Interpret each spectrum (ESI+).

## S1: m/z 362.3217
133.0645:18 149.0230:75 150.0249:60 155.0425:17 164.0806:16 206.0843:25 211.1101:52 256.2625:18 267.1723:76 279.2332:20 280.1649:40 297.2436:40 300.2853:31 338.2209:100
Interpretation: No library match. No confident formula. RT 1.1 min.

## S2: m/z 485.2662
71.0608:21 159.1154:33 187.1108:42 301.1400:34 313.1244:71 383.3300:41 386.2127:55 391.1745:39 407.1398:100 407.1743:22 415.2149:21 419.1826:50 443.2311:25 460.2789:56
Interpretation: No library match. No confident formula. Fragments with one fitting formula: 71.0608 C3H7N2+. RT 1.1 min.

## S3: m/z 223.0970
57.0759:1 121.0294:26[C7H5O2+ (loss of C5H10O2)] 149.0239:100[C8H5O3+ (loss of C4H10O)] 211.0963:10 211.1389:13
Interpretation: Tentatively Diethyl phthalate, CCOC(=O)c1ccccc1C(=O)OCC or a related isomer (C12H14O4, [M+H]+). Likely class: Benzene and substituted derivatives. RT 1.1 min.
Structure candidates for C12H14O4 [M+H]+, most likely first: 41% Diethyl phthalate, CCOC(=O)c1ccccc1C(=O)OCC; 11% Monobutyl phthalate, CCCCOC(=O)c1ccccc1C(=O)O; 48% other

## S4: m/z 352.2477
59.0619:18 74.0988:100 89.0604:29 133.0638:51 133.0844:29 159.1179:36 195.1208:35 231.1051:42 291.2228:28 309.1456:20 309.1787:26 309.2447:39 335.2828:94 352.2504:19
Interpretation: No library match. No confident formula. Fragments with one fitting formula: 159.1179 C12H15+, 89.0604 C4H9O2+. RT 1.2 min.

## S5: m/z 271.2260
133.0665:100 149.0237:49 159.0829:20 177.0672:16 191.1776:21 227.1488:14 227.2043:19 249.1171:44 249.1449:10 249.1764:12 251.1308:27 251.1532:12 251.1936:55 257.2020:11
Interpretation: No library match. No confident formula. RT 1.3 min.

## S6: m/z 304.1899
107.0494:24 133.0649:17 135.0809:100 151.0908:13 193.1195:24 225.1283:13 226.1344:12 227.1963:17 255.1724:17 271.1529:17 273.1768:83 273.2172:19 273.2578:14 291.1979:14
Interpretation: Ion formula probably C18H26NO3+. RT 1.3 min.

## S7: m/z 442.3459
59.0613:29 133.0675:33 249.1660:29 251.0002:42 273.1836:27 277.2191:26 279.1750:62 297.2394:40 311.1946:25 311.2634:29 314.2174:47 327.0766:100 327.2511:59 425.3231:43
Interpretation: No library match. No confident formula. Fragments with one fitting formula: 59.0613 C2H7N2+. RT 1.3 min.

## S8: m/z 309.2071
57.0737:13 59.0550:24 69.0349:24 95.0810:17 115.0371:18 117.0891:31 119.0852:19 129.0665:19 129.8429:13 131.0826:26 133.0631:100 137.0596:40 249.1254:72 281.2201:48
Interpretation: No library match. No confident formula. Fragments with one fitting formula: 119.0852 C9H11+. RT 1.4 min.

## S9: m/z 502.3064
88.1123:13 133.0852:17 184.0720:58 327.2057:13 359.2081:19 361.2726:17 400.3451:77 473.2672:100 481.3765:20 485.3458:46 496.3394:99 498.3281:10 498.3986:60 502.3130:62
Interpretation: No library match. No confident formula. Fragments with one fitting formula: 88.1123 C5H14N+. RT 1.4 min.

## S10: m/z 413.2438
59.0633:33 133.0630:9 149.0229:100[C8H5O3+] 167.0331:13[C8H7O4+] 195.1246:9 285.1679:12 325.2012:12 327.0830:13 337.2271:12[C22H29N2O+ (loss of C2H4O3)] 349.2953:12 366.2610:9 391.1249:12 391.1478:15 391.2809:13
Interpretation: Ion formula probably C24H33N2O4+. RT 1.4 min.
Structure candidates for C24H29NO4 [M+NH4]+, most likely first: 30% ethaverine, CCOc1ccc(Cc2nccc3cc(OCC)c(OCC)cc23)cc1OCC; 4% CC1(C)CC(C(CCNC(=O)c2ccccc2C(=O)O)c2ccccc2)CCO1; 66% other

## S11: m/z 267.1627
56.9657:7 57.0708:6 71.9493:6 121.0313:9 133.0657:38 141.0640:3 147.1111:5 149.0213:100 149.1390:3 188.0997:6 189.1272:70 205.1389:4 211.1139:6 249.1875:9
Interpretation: Ion formula probably C12H27O4S+. Much of the strong signal is not assigned to this ion. RT 1.5 min.

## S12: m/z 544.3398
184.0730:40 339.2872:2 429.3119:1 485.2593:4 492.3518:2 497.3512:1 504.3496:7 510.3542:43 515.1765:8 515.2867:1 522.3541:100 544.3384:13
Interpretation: The ion is C26H52NNaO7P+. Much of the strong signal is not assigned to this ion. RT 1.7 min.

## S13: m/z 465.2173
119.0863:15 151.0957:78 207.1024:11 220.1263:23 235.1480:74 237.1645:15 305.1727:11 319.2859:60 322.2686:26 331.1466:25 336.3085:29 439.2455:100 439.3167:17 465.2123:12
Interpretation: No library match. No confident formula. Fragments with one fitting formula: 119.0863 C9H11+. RT 1.9 min.

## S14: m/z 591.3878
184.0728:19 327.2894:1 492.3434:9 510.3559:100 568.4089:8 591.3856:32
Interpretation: The ion is C29H60KO9+. Another ion of the same compound would help confirm this. RT 1.9 min.

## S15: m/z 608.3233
104.1083:2 184.0715:6 463.2182:1 489.2234:2 492.2739:3 492.3448:8 510.3551:100[C30H49NNaO4+ (loss of H2O4S)] 533.3448:2 548.3044:5 568.4083:7 591.2899:1 591.3140:1 591.3857:80 608.3260:61[precursor]
Interpretation: Ion formula probably C30H51NNaO8S+. RT 1.9 min.

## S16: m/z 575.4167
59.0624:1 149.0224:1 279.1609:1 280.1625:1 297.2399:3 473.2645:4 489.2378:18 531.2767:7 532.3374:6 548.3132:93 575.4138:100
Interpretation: Ion formula probably C29H60NaO9+. Another ion of the same compound would help confirm this. Much of the strong signal is not assigned to this ion. RT 1.9 min.

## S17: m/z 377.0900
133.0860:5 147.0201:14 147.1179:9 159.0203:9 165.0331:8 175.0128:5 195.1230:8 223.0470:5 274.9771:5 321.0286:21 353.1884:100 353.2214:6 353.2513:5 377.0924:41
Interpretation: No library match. No confident formula. Losses from the precursor: C4H8 to 321.0286. Fragments with one fitting formula: 147.1179 C11H15+. RT 2.1 min.

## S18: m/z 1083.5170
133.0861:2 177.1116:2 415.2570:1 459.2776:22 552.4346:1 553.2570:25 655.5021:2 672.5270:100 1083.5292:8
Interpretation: Ion formula probably C66H76NaO12+. Another ion of the same compound would help confirm this. RT 2.2 min.

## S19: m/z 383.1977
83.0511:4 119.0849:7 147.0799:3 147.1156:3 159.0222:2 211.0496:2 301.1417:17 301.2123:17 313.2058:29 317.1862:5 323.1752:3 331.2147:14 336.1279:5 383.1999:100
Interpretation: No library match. No confident formula. Losses from the precursor: C2H4O2 to 323.1752. Fragments with one fitting formula: 119.0849 C9H11+. RT 2.2 min.

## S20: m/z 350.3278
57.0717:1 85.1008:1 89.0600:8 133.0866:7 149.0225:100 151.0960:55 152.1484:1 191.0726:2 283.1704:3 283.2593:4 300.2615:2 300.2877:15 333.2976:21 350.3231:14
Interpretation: Ion formula probably C19H44NO4+. RT 2.3 min.

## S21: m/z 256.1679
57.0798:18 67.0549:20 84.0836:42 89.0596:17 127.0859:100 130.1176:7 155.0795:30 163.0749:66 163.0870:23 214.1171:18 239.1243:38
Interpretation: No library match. No confident formula. Fragments with one fitting formula: 67.0549 C5H7+. RT 2.4 min.

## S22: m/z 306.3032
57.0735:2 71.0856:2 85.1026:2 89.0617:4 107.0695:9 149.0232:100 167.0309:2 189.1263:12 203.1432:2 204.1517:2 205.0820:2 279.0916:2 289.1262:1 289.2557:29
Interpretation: Ion formula probably C17H40NO3+. A better scan would help confirm this. RT 2.4 min.

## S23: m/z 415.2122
119.0846:78[C9H11+] 149.0242:69[C8H5O3+] 189.1288:18[C13H17O+] 205.0942:17 220.1256:87[C17H16+•] 223.1462:18 235.1491:100[C18H19+ (loss of C6H12O6)] 236.1249:16 289.2583:46 313.2110:19 314.1498:17[C19H22O4+•] 331.1443:54 331.2194:26 415.2140:24[precursor]
Interpretation: Ion formula probably C24H31O6+. RT 2.4 min.
Structure candidates, most likely first: 10% Dimethyldibenzylidene sorbitol, Cc1ccc(C2OC3COC(c4ccc(C)c(C)c4)OC3C(C(O)CO)O2)cc1C as [M+H]+; 4% CCc1ccc(C2OC3COC(c4ccc(CC)cc4)OC3C(C(O)CO)O2)cc1 as [M+H]+; 4% Schizandrin, COc1cc2c(c(OC)c1OC)-c1c(cc(OC)c(OC)c1OC)CC(C)(O)C(C)C2 as [M+H-H2O]+; 82% other

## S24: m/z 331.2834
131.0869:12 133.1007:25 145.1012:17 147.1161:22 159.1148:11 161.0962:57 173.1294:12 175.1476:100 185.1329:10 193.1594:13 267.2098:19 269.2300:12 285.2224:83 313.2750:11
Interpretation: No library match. No confident formula. RT 2.5 min.

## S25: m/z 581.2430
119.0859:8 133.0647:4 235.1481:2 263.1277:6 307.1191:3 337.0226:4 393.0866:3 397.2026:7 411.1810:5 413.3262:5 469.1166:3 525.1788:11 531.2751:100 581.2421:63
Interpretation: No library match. No confident formula. Losses from the precursor: C4H8 to 525.1788. Fragments with one fitting formula: 119.0859 C9H11+. RT 2.5 min.

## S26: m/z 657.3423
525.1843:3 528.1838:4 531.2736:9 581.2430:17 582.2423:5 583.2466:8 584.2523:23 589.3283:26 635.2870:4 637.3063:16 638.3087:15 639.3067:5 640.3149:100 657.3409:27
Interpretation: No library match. Ranked ion formulas (unconfirmed): C41H45N4O4+ (56% of fragment height); C35H49N2O10+ (56% of fragment height). Losses from the precursor: NH3 to 640.3149. RT 2.6 min.

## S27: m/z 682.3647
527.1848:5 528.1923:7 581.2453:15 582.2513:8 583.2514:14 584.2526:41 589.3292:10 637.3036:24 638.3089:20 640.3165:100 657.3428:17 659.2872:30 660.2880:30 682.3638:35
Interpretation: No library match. No confident formula. Losses from the precursor: C3H6 to 640.3165, C2H7N to 637.3036. RT 2.6 min.

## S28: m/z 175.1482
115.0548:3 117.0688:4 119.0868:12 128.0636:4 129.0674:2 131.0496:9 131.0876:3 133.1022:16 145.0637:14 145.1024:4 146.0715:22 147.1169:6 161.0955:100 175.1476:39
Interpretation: Ion formula probably C13H19+. A better scan would help confirm this. Much of the strong signal is not assigned to this ion. RT 2.6 min.

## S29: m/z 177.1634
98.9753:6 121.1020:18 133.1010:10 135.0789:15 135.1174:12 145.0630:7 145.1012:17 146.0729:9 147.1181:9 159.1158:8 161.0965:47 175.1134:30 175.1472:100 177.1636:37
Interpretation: Ion formula probably C13H21+. RT 2.6 min.

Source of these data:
Organism: Mus musculus
Material: retinal tissue
Genotype: Abca1/Abcg1 double knockout, rod specific
Time: 1 year old
Project: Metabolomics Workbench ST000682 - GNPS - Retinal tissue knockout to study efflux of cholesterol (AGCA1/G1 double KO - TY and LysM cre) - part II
Tags: Metabolomics Workbench, ST000682, MS analysis
Repository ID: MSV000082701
